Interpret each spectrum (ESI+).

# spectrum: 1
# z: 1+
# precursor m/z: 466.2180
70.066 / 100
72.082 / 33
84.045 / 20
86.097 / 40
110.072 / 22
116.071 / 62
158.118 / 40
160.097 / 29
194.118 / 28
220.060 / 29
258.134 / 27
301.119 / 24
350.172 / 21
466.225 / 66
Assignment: Formula candidates: C22H32N3O8+ (score 0.29, explains 87%). By mass alone: 116.071 C5H10NO2+, 86.097 C5H12N+, 70.066 C4H8N+. Possible markers: 86.097 (leucine or isoleucine immonium), 70.066 (proline immonium). Elutes at 7.4 min.

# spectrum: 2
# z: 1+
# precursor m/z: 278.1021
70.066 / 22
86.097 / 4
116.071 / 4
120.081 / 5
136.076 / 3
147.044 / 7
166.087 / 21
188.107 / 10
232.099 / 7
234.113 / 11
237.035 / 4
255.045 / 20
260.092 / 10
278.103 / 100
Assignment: Ion formula probably C14H16NO5+. Elutes at 7.4 min.

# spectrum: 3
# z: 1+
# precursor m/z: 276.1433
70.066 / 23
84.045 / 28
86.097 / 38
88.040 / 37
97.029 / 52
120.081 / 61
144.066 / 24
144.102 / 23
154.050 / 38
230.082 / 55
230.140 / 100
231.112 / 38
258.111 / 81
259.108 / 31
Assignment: Formula candidates: C12H22NO6+ (score 0.83, explains 75%). If right, neutral C12H21NO6, [M+H]+. Mass differences fit CH2O2 to 230.140, C5H8O4 to 144.102. By mass alone: 120.081 C8H10N+, 97.029 C5H5O2+, 86.097 C5H12N+. Possible markers: 120.081 (phenylalanine immonium), 86.097 (leucine or isoleucine immonium). Elutes at 7.4 min.

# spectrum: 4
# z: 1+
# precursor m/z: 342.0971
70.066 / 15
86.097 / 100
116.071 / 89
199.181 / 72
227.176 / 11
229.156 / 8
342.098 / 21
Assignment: By mass alone: 116.071 C5H10NO2+, 86.097 C5H12N+, 70.066 C4H8N+. Possible markers: 86.097 (leucine or isoleucine immonium). Elutes at 7.4 min.

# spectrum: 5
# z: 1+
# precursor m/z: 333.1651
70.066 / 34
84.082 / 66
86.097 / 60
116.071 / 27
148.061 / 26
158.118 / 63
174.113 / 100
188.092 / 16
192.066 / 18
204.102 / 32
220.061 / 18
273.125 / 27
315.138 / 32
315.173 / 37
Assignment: Ion C14H25N2O7+, likely [M+H]+ of C14H24N2O7; structure open. This scan alone may not settle the call. Elutes at 7.4 min.

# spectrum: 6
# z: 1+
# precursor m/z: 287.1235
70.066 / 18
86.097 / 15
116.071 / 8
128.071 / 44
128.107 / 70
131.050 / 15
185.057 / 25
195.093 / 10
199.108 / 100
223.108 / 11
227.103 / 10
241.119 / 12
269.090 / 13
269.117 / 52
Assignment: Ion C12H19N2O6+, likely [M+H]+ of C12H18N2O6; structure open. Elutes at 7.4 min.

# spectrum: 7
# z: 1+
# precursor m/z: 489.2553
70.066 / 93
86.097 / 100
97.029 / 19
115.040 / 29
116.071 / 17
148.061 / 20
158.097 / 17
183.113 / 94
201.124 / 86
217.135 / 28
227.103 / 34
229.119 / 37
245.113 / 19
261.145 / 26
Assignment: Ion formula probably C21H37N4O9+. Elutes at 7.4 min.

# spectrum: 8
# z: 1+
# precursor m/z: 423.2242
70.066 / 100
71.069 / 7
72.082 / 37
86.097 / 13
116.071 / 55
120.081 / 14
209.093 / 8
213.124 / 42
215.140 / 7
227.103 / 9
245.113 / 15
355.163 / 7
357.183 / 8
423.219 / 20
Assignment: By mass alone: 116.071 C5H10NO2+, 72.082 C4H10N+, 70.066 C4H8N+. Possible markers: 70.066 (proline immonium). Elutes at 7.4 min.

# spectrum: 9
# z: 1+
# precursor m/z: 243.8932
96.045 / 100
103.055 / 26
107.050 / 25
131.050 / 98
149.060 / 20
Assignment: No annotation. Elutes at 7.4 min.

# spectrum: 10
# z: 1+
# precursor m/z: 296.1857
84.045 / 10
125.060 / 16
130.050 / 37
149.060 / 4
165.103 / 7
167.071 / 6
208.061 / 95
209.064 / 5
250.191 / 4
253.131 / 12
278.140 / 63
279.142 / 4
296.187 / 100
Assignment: Ion formula probably C16H26NO4+. The call may need more than this one scan. Elutes at 7.4 min.

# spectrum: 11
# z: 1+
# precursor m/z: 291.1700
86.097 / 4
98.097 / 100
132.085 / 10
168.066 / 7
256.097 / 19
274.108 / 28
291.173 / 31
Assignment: Ion formula probably C16H23N2O3+. Elutes at 7.4 min.

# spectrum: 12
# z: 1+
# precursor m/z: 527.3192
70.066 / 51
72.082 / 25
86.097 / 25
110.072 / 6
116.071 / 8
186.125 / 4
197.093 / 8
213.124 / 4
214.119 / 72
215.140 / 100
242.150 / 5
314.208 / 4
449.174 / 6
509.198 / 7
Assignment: By mass alone: 86.097 C5H12N+, 72.082 C4H10N+, 70.066 C4H8N+. Possible markers: 86.097 (leucine or isoleucine immonium), 70.066 (proline immonium). Elutes at 7.4 min.

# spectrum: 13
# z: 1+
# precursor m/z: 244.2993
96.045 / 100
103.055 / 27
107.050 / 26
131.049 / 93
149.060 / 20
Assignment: Unknown. Elutes at 7.4 min.

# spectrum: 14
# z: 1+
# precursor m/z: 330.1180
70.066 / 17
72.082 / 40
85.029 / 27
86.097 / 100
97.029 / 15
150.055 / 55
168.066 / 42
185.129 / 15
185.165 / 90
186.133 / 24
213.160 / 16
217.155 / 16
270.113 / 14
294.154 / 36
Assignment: Likely Lithospermoside, N#CC=C1C=CC(O)C(O)C1OC1OC(CO)C(O)C(O)C1O or a close isomer (C14H19NO8, [M+H]+). Elutes at 7.4 min.
Structure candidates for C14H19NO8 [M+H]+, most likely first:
Lithospermoside, N#CC=C1C=CC(O)C(O)C1OC1OC(CO)C(O)C(O)C1O 0.16
other 0.84

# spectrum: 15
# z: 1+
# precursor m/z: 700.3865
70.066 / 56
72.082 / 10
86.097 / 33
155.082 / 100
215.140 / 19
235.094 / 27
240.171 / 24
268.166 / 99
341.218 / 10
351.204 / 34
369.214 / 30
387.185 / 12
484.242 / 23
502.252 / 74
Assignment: By mass alone: 155.082 C7H11N2O2+, 86.097 C5H12N+, 70.066 C4H8N+. Possible markers: 86.097 (leucine or isoleucine immonium), 70.066 (proline immonium). Elutes at 7.4 min.

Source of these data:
Source given for the study: cereal vinegar sediment (food)
Acquired on: Q Exactive HF-X
Material: cereal vinegar sediment
Extract: 80% methanol
Method: positive mode, HSS T3, Q Exactive HF-X
Project: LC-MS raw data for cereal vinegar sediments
